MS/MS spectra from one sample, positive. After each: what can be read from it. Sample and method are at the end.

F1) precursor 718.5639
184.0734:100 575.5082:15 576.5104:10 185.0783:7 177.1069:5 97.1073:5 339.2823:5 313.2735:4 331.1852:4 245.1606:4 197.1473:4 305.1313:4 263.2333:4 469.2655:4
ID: A weak lead: PC O-32:1, C40H80NO7P, [M+H]+. This scan alone may not settle the call. (p = 0.52). Observed at 9.3 min.
Assigned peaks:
  313.2735 C19H37O3+
  575.5082 C37H67O4+
  576.5104 C33H71NO4P+

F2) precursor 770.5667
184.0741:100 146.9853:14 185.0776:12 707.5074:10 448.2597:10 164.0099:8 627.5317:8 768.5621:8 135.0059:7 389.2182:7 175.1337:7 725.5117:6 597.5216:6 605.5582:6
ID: C43H81NO8P+; most likely C43H80NO8P as [M+H]+. No structure assigned. (p = 0.88). Observed at 9.8 min.
Assigned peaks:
  146.9853 C4H4O4P+
  164.0099 C4H7NO4P+
  175.1337 C9H19O3+
  597.5216 C40H69O3+
  707.5074 C41H72O7P+
  725.5117 C41H74O8P+

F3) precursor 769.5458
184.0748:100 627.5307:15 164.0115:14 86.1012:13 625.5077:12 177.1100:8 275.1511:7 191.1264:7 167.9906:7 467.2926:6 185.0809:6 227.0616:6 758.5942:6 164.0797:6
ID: C42H78N2O8P+; most likely C42H74NO8P as [M+NH4]+. No structure assigned. Class: Glycerophospholipids. (p = 0.76). Observed at 9.9 min.
Assigned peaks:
  164.0115 C4H7NO4P+
  467.2926 C26H44O5P+

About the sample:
Source: Mus musculus
Instrument: maXis 4G
Treatment: taurocholic acid gavage
Extract: methanol-water (7:3)
Material: esophagus
Study: Bile acids gavage experiment
Accession: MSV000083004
